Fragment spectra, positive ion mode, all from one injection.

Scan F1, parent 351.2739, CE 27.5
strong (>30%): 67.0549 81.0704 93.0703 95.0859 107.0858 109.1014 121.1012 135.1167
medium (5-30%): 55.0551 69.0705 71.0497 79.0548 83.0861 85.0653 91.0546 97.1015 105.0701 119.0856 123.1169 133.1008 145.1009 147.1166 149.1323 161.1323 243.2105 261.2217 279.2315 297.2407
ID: Formula candidates: C18H39O6+ (92% of fragment height). Top candidate: [M+H]+ of C18H38O6. If C18H39O6+: fragments: 279.2315 C18H31O2+, 261.2217 C18H29O+, 161.1323 C12H17+, 149.1323 C11H17+, 147.1166 C11H15+, 145.1009 C11H13+, 135.1167 C10H15+, 133.1008 C10H13+, 123.1169 C9H15+, 121.1012 C9H13+, 119.0856 C9H11+, 109.1014 C8H13+, 107.0858 C8H11+, 105.0701 C8H9+, 97.1015 C7H13+, 95.0859 C7H11+, 93.0703 C7H9+, 91.0546 C7H7+, 85.0653 C5H9O+, 83.0861 C6H11+, 81.0704 C6H9+, 79.0548 C6H7+, 71.0497 C4H7O+, 69.0705 C5H9+, 67.0549 C5H7+, 55.0551 C4H7+.

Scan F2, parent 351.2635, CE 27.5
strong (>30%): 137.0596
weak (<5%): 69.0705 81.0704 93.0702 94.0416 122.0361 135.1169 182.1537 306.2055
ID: Best ion formula, uncertain: C20H35N2O3+. Confidence 0.63.
Assigned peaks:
  306.2055 = C18H28NO3+ (C2H7N lost)
  137.0596 = C8H9O2+
Ranked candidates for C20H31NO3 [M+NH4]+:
  N-[(4-hydroxy-3-methoxyphenyl)methyl]dodec-9-enamide, CCC=CCCCCCCCC(=O)NCc1ccc(O)c(OC)c1: 0.14
  N-[(4-ethoxy-3-methoxyphenyl)methyl]-8-methylnon-6-enamide, CCOc1ccc(CNC(=O)CCCCC=CC(C)C)cc1OC: 0.10
  not listed: 0.76

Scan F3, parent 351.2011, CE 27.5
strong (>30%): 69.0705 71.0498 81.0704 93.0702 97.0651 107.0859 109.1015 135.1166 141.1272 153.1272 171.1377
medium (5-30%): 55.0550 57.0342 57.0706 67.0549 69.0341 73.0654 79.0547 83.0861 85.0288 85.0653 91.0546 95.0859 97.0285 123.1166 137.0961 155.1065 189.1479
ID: Likely formula C16H30O8 ([M+H]+, ion C16H31O8+). Confidence 0.73.
Assigned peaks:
  189.1479 = C10H21O3+
  171.1377 = C10H19O2+
  155.1065 = C9H15O2+
  153.1272 = C10H17O+
  141.1272 = C9H17O+
  137.0961 = C9H13O+
  135.1166 = C10H15+
  123.1166 = C9H15+
  109.1015 = C8H13+
  107.0859 = C8H11+
  97.0651 = C6H9O+
  97.0285 = C5H5O2+
  95.0859 = C7H11+
  93.0702 = C7H9+
  91.0546 = C7H7+
  85.0653 = C5H9O+
  85.0288 = C4H5O2+
  83.0861 = C6H11+
  81.0704 = C6H9+
  79.0547 = C6H7+
  73.0654 = C4H9O+
  71.0498 = C4H7O+
  69.0705 = C5H9+
  69.0341 = C4H5O+
  67.0549 = C5H7+
  57.0706 = C4H9+
  57.0342 = C3H5O+
  55.0550 = C4H7+

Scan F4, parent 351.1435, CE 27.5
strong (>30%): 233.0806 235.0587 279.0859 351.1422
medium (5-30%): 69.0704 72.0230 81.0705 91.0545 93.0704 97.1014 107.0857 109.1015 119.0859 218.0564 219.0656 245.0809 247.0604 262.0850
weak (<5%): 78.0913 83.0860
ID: By mass alone: 119.0859 C9H11+, 109.1015 C8H13+, 107.0857 C8H11+, 97.1014 C7H13+, 93.0704 C7H9+, 91.0545 C7H7+, 83.0860 C6H11+, 81.0705 C6H9+, 69.0704 C5H9+.

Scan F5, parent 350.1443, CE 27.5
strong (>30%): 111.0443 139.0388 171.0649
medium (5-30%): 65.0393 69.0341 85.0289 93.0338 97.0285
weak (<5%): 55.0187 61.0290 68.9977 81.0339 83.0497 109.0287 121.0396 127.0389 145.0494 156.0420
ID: Tentatively COc1ccc(O)c(OC2OC(CO)C(O)C(O)C2O)c1OC or a related isomer (C14H20O9, [M+NH4]+). Class: Organooxygen compounds. Confidence 0.51.
Assigned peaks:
  171.0649 = C8H11O4+
  139.0388 = C7H7O3+
  111.0443 = C6H7O2+
  97.0285 = C5H5O2+
  93.0338 = C6H5O+
  85.0289 = C4H5O2+
  83.0497 = C5H7O+
  69.0341 = C4H5O+
  65.0393 = C5H5+
Ranked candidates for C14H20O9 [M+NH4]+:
  Koaburaside, COc1cc(OC2OC(CO)C(O)C(O)C2O)cc(OC)c1O: 0.23
  Leonuriside A, COc1cc(O)cc(OC)c1OC1OC(CO)C(O)C(O)C1O: 0.10
  COc1ccc(O)c(OC2OC(CO)C(O)C(O)C2O)c1OC: 0.05
  not listed: 0.62

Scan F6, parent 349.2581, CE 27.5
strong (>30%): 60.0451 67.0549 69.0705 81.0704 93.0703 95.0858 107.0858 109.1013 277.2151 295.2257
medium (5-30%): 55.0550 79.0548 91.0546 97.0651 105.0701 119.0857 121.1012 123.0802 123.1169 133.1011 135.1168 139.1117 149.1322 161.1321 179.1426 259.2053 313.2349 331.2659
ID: Likely formula C18H36O6 ([M+H]+, ion C18H37O6+). Class: Fatty Acyls. Confidence 0.96.
Assigned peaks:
  295.2257 = C18H31O3+ (3 H2O lost)
  277.2151 = C18H29O2+ (H8O4 lost)
  259.2053 = C18H27O+ (H10O5 lost)
  179.1426 = C12H19O+
  161.1321 = C12H17+
  149.1322 = C11H17+
  139.1117 = C9H15O+
  135.1168 = C10H15+
  133.1011 = C10H13+
  123.1169 = C9H15+
  123.0802 = C8H11O+
  121.1012 = C9H13+
  119.0857 = C9H11+
  109.1013 = C8H13+
  107.0858 = C8H11+
  105.0701 = C8H9+
  97.0651 = C6H9O+
  95.0858 = C7H11+
  93.0703 = C7H9+
  91.0546 = C7H7+
  81.0704 = C6H9+
  79.0548 = C6H7+
  69.0705 = C5H9+
  67.0549 = C5H7+
  55.0550 = C4H7+
Ranked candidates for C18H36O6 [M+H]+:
  9,10,12,13-Tetrahydroxyoctadecanoic acid, CCCCCC(O)C(O)CC(O)C(O)CCCCCCCC(=O)O: 0.19
  O=C(O)CCCCCCCC(O)CCC(O)C(O)CCCCCO (in silico): 0.05
  not listed: 0.76

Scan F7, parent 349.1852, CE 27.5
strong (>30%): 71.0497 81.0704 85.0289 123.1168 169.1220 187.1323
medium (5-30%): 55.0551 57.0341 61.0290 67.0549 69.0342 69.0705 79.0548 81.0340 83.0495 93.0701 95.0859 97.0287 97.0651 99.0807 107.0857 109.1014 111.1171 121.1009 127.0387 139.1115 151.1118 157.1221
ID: Likely formula C16H28O8 ([M+H]+, ion C16H29O8+). Confidence 0.76.
Assigned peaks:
  187.1323 = C10H19O3+
  169.1220 = C10H17O2+
  157.1221 = C9H17O2+
  151.1118 = C10H15O+
  139.1115 = C9H15O+
  127.0387 = C6H7O3+
  123.1168 = C9H15+
  121.1009 = C9H13+
  111.1171 = C8H15+
  109.1014 = C8H13+
  107.0857 = C8H11+
  99.0807 = C6H11O+
  97.0651 = C6H9O+
  97.0287 = C5H5O2+
  95.0859 = C7H11+
  93.0701 = C7H9+
  85.0289 = C4H5O2+
  83.0495 = C5H7O+
  81.0704 = C6H9+
  81.0340 = C5H5O+
  79.0548 = C6H7+
  71.0497 = C4H7O+
  69.0705 = C5H9+
  69.0342 = C4H5O+
  67.0549 = C5H7+
  61.0290 = C2H5O2+
  57.0341 = C3H5O+
  55.0551 = C4H7+

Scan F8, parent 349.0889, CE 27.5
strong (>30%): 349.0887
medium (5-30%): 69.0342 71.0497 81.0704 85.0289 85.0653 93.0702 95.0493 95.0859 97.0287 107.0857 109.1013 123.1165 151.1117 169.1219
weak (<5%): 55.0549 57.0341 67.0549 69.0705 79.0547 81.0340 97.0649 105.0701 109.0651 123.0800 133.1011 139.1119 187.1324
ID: Formula candidates: C21H17O3S+ (100% of fragment height); C15H18NaO8+ (100% of fragment height). If C21H17O3S+: assigned ions: 109.0651 C7H9O+, 105.0701 C8H9+, 97.0649 C6H9O+, 97.0287 C5H5O2+, 95.0493 C6H7O+, 93.0702 C7H9+, 85.0653 C5H9O+, 85.0289 C4H5O2+, 81.0704 C6H9+, 81.0340 C5H5O+, 79.0547 C6H7+, 71.0497 C4H7O+, 69.0705 C5H9+, 69.0342 C4H5O+, 67.0549 C5H7+, 57.0341 C3H5O+, 55.0549 C4H7+.

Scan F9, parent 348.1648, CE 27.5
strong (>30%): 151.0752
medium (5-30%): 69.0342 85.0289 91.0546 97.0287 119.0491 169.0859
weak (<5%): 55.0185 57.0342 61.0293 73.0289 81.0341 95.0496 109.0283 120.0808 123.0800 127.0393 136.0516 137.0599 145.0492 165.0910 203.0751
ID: [M+NH4]+ of C15H22O8; probably COc1cc(CCO)ccc1OC1OC(CO)C(O)C(O)C1O or a near isomer. Class: Organooxygen compounds. Confidence 0.77.
Assigned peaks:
  169.0859 = C9H13O3+
  151.0752 = C9H11O2+
  127.0393 = C6H7O3+
  119.0491 = C8H7O+
  97.0287 = C5H5O2+
  95.0496 = C6H7O+
  91.0546 = C7H7+
  85.0289 = C4H5O2+
  69.0342 = C4H5O+
Ranked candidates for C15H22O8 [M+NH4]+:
  COc1cc(CCO)ccc1OC1OC(CO)C(O)C(O)C1O: 0.11
  COc1cc(CCOC2OC(CO)C(O)C(O)C2O)ccc1O: 0.08
  COc1ccc(CCO)cc1OC1OC(CO)C(O)C(O)C1O (in silico): 0.03
  not listed: 0.78

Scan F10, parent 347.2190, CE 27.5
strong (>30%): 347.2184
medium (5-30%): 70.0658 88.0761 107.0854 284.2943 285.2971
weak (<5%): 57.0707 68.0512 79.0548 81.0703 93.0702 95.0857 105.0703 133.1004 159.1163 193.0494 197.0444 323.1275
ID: By mass alone: 107.0854 C8H11+, 105.0703 C8H9+, 95.0857 C7H11+, 93.0702 C7H9+, 88.0761 C4H10NO+, 81.0703 C6H9+, 79.0548 C6H7+, 70.0658 C4H8N+. Possible markers: 70.0658 (proline immonium).

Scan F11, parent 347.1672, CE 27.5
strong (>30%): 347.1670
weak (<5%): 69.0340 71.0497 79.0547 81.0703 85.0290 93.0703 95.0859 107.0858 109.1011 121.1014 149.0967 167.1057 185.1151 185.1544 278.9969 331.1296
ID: Mass differences fit C6H10O5 to 185.1151. Formula candidates: C14H28NaO8+ (86% of fragment height). Top candidate: [M+Na]+ of C14H28O8. If C14H28NaO8+: fragment formulas: 185.1544 C11H21O2+, 185.1151 C8H18NaO3+, 149.0967 C10H13O+, 121.1014 C9H13+, 109.1011 C8H13+, 107.0858 C8H11+, 95.0859 C7H11+, 93.0703 C7H9+, 85.0290 C4H5O2+, 81.0703 C6H9+, 79.0547 C6H7+, 71.0497 C4H7O+, 69.0340 C4H5O+.

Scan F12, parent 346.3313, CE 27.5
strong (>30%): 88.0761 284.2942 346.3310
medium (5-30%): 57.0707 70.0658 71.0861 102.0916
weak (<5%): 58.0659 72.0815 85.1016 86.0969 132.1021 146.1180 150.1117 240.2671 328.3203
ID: Tentatively 2-[2-(2-hydroxyethoxy)ethyl-tetradecylamino]ethanol, CCCCCCCCCCCCCCN(CCO)CCOCCO or a related isomer (C20H43NO3, [M+H]+). Confidence 0.53.
Assigned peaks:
  346.3310 = C20H44NO3+ (precursor)
  328.3203 = C20H42NO2+ (H2O lost)
  284.2942 = C18H38NO+ (C2H6O2 lost)
  102.0916 = C5H12NO+
  88.0761 = C4H10NO+
  71.0861 = C5H11+
  70.0658 = C4H8N+
  58.0659 = C3H8N+
  57.0707 = C4H9+
Ranked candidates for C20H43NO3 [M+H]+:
  2-[2-(2-hydroxyethoxy)ethyl-tetradecylamino]ethanol, CCCCCCCCCCCCCCN(CCO)CCOCCO: 0.53
  not listed: 0.47

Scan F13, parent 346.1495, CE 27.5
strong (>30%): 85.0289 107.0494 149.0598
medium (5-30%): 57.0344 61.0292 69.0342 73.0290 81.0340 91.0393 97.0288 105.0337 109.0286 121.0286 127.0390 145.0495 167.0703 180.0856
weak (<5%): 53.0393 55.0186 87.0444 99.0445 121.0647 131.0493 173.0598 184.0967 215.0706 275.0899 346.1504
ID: Tentatively O=C(O)CCc1ccc(OC2OC(CO)C(O)C(O)C2O)cc1 or a related isomer (C15H20O8, [M+NH4]+). Class: Organooxygen compounds. Confidence 0.62.
Assigned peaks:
  346.1504 = C15H24NO8+ (precursor)
  167.0703 = C9H11O3+
  149.0598 = C9H9O2+
  145.0495 = C6H9O4+
  127.0390 = C6H7O3+
  121.0286 = C7H5O2+
  109.0286 = C6H5O2+
  107.0494 = C7H7O+
  105.0337 = C7H5O+
  97.0288 = C5H5O2+
  91.0393 = C3H7O3+
  85.0289 = C4H5O2+
  81.0340 = C5H5O+
  73.0290 = C3H5O2+
  69.0342 = C4H5O+
  61.0292 = C2H5O2+
  57.0344 = C3H5O+
Ranked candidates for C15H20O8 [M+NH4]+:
  O=C(O)CCc1ccc(OC2OC(CO)C(O)C(O)C2O)cc1: 0.62
  COC(=O)Cc1ccc(OC2OC(CO)C(O)C(O)C2O)cc1: 0.04
  not listed: 0.34

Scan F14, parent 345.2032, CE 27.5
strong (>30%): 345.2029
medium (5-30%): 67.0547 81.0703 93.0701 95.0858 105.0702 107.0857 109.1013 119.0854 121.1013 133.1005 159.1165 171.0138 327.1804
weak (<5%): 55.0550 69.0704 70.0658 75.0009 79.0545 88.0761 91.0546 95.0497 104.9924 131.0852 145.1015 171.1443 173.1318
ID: By mass alone: 173.1318 C13H17+, 159.1165 C12H15+, 145.1015 C11H13+, 131.0852 C10H11+, 121.1013 C9H13+, 119.0854 C9H11+, 109.1013 C8H13+, 107.0857 C8H11+, 105.0702 C8H9+, 95.0858 C7H11+, 95.0497 C6H7O+, 93.0701 C7H9+, 91.0546 C7H7+, 88.0761 C4H10NO+, 81.0703 C6H9+, 79.0545 C6H7+, 70.0658 C4H8N+, 69.0704 C5H9+, 67.0547 C5H7+, 55.0550 C4H7+. Possible markers: 91.0546 (benzyl or tropylium). Formula candidates: C17H33N2OS2+ (84% of fragment height).

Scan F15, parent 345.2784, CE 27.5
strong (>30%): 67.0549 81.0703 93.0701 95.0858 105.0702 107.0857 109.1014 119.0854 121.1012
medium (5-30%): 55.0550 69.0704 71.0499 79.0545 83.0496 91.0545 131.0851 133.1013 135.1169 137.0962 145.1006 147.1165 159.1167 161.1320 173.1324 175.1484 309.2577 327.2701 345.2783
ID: A weak lead: FA 22:4;O methyl ester, C23H38O3, [M+H-H2O]+. Confidence 0.56.
Assigned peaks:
  345.2783 = C23H37O2+ (precursor)
  309.2577 = C23H33+ (2 H2O lost)
  175.1484 = C13H19+
  173.1324 = C13H17+
  161.1320 = C12H17+
  159.1167 = C12H15+
  147.1165 = C11H15+
  145.1006 = C11H13+
  137.0962 = C9H13O+
  135.1169 = C10H15+
  133.1013 = C10H13+
  131.0851 = C10H11+
  121.1012 = C9H13+
  119.0854 = C9H11+
  109.1014 = C8H13+
  107.0857 = C8H11+
  105.0702 = C8H9+
  95.0858 = C7H11+
  93.0701 = C7H9+
  91.0545 = C7H7+
  83.0496 = C5H7O+
  81.0703 = C6H9+
  79.0545 = C6H7+
  71.0499 = C4H7O+
  69.0704 = C5H9+
  67.0549 = C5H7+
  55.0550 = C4H7+

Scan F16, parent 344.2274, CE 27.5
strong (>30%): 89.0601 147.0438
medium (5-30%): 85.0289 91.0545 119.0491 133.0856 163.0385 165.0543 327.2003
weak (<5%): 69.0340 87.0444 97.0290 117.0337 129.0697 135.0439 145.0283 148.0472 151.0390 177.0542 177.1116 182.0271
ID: [M+NH4]+ of C14H30O8, probably heptaethylene glycol, OCCOCCOCCOCCOCCOCCOCCO. Class: Organooxygen compounds. Confidence 0.83.
Assigned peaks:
  327.2003 = C14H31O8+ (NH3 lost)
  177.1116 = C8H17O4+ (piece *CCOCCOCCOCCO)
  165.0543 = C9H9O3+
  147.0438 = C9H7O2+
  133.0856 = C6H13O3+ (piece *CCOCCOCCO)
  119.0491 = C8H7O+
  91.0545 = C7H7+
  89.0601 = C4H9O2+ (piece *CCOCCO)
  85.0289 = C4H5O2+
Ranked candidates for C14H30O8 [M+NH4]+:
  heptaethylene glycol, OCCOCCOCCOCCOCCOCCOCCO: 0.83
  not listed: 0.17

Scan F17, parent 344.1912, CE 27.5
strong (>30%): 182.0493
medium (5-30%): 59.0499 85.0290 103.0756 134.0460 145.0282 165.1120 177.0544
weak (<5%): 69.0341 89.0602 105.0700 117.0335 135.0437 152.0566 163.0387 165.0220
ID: By mass alone: 134.0460 C5H4N5+, 103.0756 C5H11O2+, 85.0290 C4H5O2+, 59.0499 C3H7O+.

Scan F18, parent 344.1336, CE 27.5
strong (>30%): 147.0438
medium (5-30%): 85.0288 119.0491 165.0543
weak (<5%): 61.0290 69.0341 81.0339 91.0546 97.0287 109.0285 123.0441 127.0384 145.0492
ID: Tentatively Coumaroyl Hexoside, O=C(C=Cc1ccc(O)cc1)OC1OC(CO)C(O)C(O)C1O or a related isomer (C15H18O8, [M+NH4]+). Class: Cinnamic acids and derivatives. Confidence 0.55.
Assigned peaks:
  165.0543 = C9H9O3+
  147.0438 = C9H7O2+
  119.0491 = C8H7O+
  97.0287 = C5H5O2+
  91.0546 = C7H7+
  85.0288 = C4H5O2+
  69.0341 = C4H5O+
Ranked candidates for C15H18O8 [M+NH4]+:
  Coumaroyl Hexoside, O=C(C=Cc1ccc(O)cc1)OC1OC(CO)C(O)C(O)C1O: 0.55
  O=C(C=Cc1ccccc1O)OC1OC(CO)C(O)C(O)C1O: 0.05
  O=C(C=Cc1ccc(O)cc1)OCC1OC(O)C(O)C(O)C1O: 0.04
  O=C(O)C=Cc1ccc(OC2OC(CO)C(O)C(O)C2O)cc1: 0.04
  not listed: 0.32

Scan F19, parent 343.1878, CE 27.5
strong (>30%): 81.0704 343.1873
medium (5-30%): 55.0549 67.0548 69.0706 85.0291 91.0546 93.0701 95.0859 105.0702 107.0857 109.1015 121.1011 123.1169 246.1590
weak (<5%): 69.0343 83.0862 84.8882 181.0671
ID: Best ion formula, uncertain: C19H28NaO4+. Confidence 0.61.
Assigned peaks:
  343.1873 = C19H28NaO4+ (precursor)
  123.1169 = C9H15+
  121.1011 = C9H13+
  109.1015 = C8H13+
  107.0857 = C8H11+
  105.0702 = C8H9+
  95.0859 = C7H11+
  93.0701 = C7H9+
  91.0546 = C7H7+
  85.0291 = C4H5O2+
  83.0862 = C6H11+
  81.0704 = C6H9+
  69.0706 = C5H9+
  69.0343 = C4H5O+
  67.0548 = C5H7+
  55.0549 = C4H7+

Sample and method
Study organism: Cercis glabra
Mass spectrometer: Q Exactive
Study: Reference metabolome of Cercis glabra, several tissues, redundant spectra removed
